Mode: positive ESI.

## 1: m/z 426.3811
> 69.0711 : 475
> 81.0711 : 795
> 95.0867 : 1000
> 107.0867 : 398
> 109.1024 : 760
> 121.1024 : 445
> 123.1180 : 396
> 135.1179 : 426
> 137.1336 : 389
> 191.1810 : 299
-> The ion is C30H49O+. The selected precursor is its M+1 isotope peak. Elutes at 8.0 min.

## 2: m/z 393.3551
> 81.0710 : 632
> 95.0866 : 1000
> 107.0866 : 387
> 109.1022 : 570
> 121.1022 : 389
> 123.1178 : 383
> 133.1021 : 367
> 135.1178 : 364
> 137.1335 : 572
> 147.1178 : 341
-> Low-mass fragments fit 137.1335 C10H17+, 109.1022 C8H13+, 107.0866 C8H11+, 95.0866 C7H11+, 81.0710 C6H9+. Elutes at 8.0 min.

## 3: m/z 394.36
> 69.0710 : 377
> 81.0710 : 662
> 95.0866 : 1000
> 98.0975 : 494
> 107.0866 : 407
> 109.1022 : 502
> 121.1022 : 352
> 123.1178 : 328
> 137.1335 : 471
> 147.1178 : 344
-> Low-mass fragments fit 137.1335 C10H17+, 109.1022 C8H13+, 107.0866 C8H11+, 98.0975 C6H12N+, 95.0866 C7H11+, 81.0710 C6H9+, 69.0710 C5H9+. Elutes at 8.0 min.

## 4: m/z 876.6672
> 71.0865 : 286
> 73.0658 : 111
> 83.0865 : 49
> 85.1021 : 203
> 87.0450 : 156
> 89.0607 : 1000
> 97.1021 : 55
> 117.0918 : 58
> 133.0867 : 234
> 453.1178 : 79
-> Low-mass fragments fit 117.0918 C6H13O2+, 97.1021 C7H13+, 89.0607 C4H9O2+, 87.0450 C4H7O2+, 85.1021 C6H13+, 73.0658 C4H9O+, 71.0865 C5H11+. Often a marker: 89.0607 (polyethylene glycol unit); isomers are possible. Elutes at 8.1 min.

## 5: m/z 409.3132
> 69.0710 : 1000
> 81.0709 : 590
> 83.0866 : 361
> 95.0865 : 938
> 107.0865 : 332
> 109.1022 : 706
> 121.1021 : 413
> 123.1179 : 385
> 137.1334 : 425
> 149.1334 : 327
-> Low-mass fragments fit 149.1334 C11H17+, 137.1334 C10H17+, 109.1022 C8H13+, 107.0865 C8H11+, 95.0865 C7H11+, 83.0866 C6H11+, 81.0709 C6H9+, 69.0710 C5H9+. Elutes at 8.1 min.

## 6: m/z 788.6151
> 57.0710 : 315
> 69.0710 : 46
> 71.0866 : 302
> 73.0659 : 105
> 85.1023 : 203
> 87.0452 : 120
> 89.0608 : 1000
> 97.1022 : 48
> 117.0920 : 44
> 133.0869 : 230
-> Low-mass fragments fit 89.0608 C4H9O2+, 87.0452 C4H7O2+, 85.1023 C6H13+, 73.0659 C4H9O+, 71.0866 C5H11+, 57.0710 C4H9+. Often a marker: 89.0608 (polyethylene glycol unit); isomers are possible. Elutes at 8.1 min.

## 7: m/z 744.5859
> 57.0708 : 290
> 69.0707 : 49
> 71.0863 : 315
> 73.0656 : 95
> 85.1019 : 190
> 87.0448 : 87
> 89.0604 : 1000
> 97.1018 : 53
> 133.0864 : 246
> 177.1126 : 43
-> Low-mass fragments fit 97.1018 C7H13+, 89.0604 C4H9O2+, 87.0448 C4H7O2+, 85.1019 C6H13+, 73.0656 C4H9O+, 71.0863 C5H11+, 57.0708 C4H9+. Often a marker: 89.0604 (polyethylene glycol unit); isomers are possible. Elutes at 8.1 min.

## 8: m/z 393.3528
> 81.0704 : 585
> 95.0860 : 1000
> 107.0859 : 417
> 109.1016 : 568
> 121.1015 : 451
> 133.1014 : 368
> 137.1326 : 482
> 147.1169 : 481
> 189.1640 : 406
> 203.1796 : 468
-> Low-mass fragments fit 137.1326 C10H17+, 109.1016 C8H13+, 107.0859 C8H11+, 95.0860 C7H11+, 81.0704 C6H9+. Elutes at 8.1 min.

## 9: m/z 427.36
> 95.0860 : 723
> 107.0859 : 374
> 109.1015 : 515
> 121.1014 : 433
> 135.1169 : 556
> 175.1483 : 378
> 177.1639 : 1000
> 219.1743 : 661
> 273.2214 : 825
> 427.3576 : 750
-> Low-mass fragments fit 109.1015 C8H13+, 107.0859 C8H11+, 95.0860 C7H11+. Elutes at 8.1 min.

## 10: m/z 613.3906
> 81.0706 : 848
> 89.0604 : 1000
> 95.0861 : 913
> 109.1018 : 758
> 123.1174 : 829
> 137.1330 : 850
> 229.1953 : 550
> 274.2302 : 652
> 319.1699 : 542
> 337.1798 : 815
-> Low-mass fragments fit 137.1330 C10H17+, 109.1018 C8H13+, 95.0861 C7H11+, 89.0604 C4H9O2+, 81.0706 C6H9+. Often a marker: 89.0604 (polyethylene glycol unit); isomers are possible. Elutes at 8.1 min.

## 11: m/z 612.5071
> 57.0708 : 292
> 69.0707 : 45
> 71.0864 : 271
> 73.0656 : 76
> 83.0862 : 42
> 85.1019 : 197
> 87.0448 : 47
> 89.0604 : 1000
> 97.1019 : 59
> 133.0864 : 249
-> Low-mass fragments fit 97.1019 C7H13+, 89.0604 C4H9O2+, 85.1019 C6H13+, 73.0656 C4H9O+, 71.0864 C5H11+, 57.0708 C4H9+. Often a marker: 89.0604 (polyethylene glycol unit); isomers are possible. Elutes at 8.1 min.

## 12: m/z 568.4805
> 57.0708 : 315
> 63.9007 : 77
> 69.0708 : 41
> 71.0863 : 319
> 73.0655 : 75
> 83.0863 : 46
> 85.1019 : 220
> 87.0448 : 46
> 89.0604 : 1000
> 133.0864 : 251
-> Low-mass fragments fit 89.0604 C4H9O2+, 85.1019 C6H13+, 73.0655 C4H9O+, 71.0863 C5H11+, 57.0708 C4H9+. Often a marker: 89.0604 (polyethylene glycol unit); isomers are possible. Elutes at 8.2 min.

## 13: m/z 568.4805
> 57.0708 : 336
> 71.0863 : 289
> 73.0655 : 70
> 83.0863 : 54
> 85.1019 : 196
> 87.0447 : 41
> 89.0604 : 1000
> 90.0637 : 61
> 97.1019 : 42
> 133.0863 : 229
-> Low-mass fragments fit 89.0604 C4H9O2+, 85.1019 C6H13+, 83.0863 C6H11+, 73.0655 C4H9O+, 71.0863 C5H11+, 57.0708 C4H9+. Often a marker: 89.0604 (polyethylene glycol unit); isomers are possible. Elutes at 8.2 min.

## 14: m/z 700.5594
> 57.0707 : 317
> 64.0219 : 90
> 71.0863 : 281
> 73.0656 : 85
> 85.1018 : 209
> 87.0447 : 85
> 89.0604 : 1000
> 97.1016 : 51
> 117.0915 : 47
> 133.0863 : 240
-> Low-mass fragments fit 97.1016 C7H13+, 89.0604 C4H9O2+, 87.0447 C4H7O2+, 85.1018 C6H13+, 73.0656 C4H9O+, 71.0863 C5H11+, 57.0707 C4H9+. Often a marker: 89.0604 (polyethylene glycol unit); isomers are possible. Elutes at 8.2 min.

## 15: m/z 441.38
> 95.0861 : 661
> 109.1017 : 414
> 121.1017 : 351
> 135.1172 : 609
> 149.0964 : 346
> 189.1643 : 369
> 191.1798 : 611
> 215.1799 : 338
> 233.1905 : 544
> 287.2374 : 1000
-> Low-mass fragments fit 109.1017 C8H13+, 95.0861 C7H11+. Elutes at 8.2 min.

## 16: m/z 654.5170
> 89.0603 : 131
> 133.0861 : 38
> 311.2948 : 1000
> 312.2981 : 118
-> Low-mass fragments fit 89.0603 C4H9O2+. Elutes at 8.3 min.

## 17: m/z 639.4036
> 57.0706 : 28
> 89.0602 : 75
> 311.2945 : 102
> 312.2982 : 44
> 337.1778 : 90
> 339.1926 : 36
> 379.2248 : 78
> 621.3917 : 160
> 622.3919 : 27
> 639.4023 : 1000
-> Low-mass fragments fit 89.0602 C4H9O2+, 57.0706 C4H9+. Often a marker: 89.0602 (polyethylene glycol unit); isomers are possible. Elutes at 8.4 min.

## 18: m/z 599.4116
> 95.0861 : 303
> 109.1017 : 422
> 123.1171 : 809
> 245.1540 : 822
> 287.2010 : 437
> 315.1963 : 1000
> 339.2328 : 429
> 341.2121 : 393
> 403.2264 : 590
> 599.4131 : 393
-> Low-mass fragments fit 109.1017 C8H13+, 95.0861 C7H11+. Elutes at 8.4 min.

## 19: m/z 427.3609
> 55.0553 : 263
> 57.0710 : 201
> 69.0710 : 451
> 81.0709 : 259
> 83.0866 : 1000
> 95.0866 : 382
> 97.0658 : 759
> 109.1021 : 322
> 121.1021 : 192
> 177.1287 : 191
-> Low-mass fragments fit 109.1021 C8H13+, 97.0658 C6H9O+, 95.0866 C7H11+, 83.0866 C6H11+, 81.0709 C6H9+, 69.0710 C5H9+, 57.0710 C4H9+, 55.0553 C4H7+. Elutes at 8.4 min.

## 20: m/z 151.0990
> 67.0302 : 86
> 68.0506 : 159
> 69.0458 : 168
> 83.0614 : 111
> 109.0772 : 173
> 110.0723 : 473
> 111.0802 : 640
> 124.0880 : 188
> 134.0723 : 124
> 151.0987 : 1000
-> Low-mass fragments fit 109.0772 C6H9N2+, 83.0614 C4H7N2+, 69.0458 C3H5N2+, 68.0506 C4H6N+, 67.0302 C3H3N2+. Elutes at 8.4 min.

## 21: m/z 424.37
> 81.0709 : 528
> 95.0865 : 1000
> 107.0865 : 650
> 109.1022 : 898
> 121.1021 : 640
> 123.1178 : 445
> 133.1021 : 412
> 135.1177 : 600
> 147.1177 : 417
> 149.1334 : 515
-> Low-mass fragments fit 149.1334 C11H17+, 109.1022 C8H13+, 107.0865 C8H11+, 95.0865 C7H11+, 81.0709 C6H9+. Elutes at 8.4 min.

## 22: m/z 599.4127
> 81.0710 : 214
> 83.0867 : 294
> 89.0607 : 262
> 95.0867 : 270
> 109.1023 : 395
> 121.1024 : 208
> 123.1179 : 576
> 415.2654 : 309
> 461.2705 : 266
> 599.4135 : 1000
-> Low-mass fragments fit 109.1023 C8H13+, 95.0867 C7H11+, 89.0607 C4H9O2+, 83.0867 C6H11+, 81.0710 C6H9+. Often a marker: 89.0607 (polyethylene glycol unit); isomers are possible. Elutes at 8.4 min.

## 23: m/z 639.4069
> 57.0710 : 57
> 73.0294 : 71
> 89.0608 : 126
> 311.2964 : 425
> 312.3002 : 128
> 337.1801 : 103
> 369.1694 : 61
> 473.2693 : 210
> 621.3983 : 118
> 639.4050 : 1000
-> Low-mass fragments fit 89.0608 C4H9O2+, 73.0294 C3H5O2+, 57.0710 C4H9+. Often a marker: 89.0608 (polyethylene glycol unit); isomers are possible. Elutes at 8.4 min.

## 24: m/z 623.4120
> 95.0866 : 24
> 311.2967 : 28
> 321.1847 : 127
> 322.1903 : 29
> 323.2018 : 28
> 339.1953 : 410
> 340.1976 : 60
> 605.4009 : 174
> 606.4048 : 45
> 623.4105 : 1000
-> Low-mass fragments fit 95.0866 C7H11+. Elutes at 8.5 min.

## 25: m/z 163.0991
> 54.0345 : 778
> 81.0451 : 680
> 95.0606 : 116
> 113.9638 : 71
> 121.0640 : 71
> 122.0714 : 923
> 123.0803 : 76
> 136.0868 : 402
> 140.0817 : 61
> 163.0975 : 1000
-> Low-mass fragments fit 136.0868 C7H10N3+, 122.0714 C6H8N3+, 95.0606 C5H7N2+, 81.0451 C4H5N2+, 54.0345 C3H4N+. Elutes at 8.5 min.

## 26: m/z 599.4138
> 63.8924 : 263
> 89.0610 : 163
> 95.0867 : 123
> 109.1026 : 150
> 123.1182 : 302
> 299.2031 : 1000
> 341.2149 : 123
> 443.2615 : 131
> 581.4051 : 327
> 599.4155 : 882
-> Low-mass fragments fit 95.0867 C7H11+. Elutes at 8.5 min.

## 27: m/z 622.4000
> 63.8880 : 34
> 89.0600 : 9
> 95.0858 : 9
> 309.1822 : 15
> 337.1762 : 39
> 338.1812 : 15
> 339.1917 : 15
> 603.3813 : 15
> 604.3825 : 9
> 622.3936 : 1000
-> Low-mass fragments fit 95.0858 C7H11+, 89.0600 C4H9O2+. Often a marker: 89.0600 (polyethylene glycol unit); isomers are possible. Elutes at 8.5 min.

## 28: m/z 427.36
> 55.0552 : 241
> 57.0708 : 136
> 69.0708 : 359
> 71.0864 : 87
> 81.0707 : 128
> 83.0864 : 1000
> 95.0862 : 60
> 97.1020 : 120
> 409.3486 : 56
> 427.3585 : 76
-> Low-mass fragments fit 97.1020 C7H13+, 95.0862 C7H11+, 83.0864 C6H11+, 81.0707 C6H9+, 71.0864 C5H11+, 69.0708 C5H9+, 57.0708 C4H9+, 55.0552 C4H7+. Elutes at 8.5 min.

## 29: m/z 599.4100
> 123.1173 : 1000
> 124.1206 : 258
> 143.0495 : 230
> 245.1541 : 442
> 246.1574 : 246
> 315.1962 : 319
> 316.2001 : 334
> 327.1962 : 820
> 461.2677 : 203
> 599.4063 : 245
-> No confident match or formula. Elutes at 8.6 min.

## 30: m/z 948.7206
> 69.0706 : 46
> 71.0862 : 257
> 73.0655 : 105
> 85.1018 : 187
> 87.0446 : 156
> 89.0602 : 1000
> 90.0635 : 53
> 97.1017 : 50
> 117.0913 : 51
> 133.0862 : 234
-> Low-mass fragments fit 97.1017 C7H13+, 89.0602 C4H9O2+, 87.0446 C4H7O2+, 85.1018 C6H13+, 73.0655 C4H9O+, 71.0862 C5H11+. Often a marker: 89.0602 (polyethylene glycol unit); isomers are possible. Elutes at 8.6 min.

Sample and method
Organism or sample type: Euphorbiaceae
Acquired on: Q-Exactive Plus
Preparation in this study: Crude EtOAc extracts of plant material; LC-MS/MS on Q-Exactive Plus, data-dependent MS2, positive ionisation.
Extract: ethyl acetate
Method: Q-Exactive Plus, ddMS2, positive mode
Material: plant crude extract
Setting: New Caledonia
Data set: New Caledonian Euphorbiaceae part2
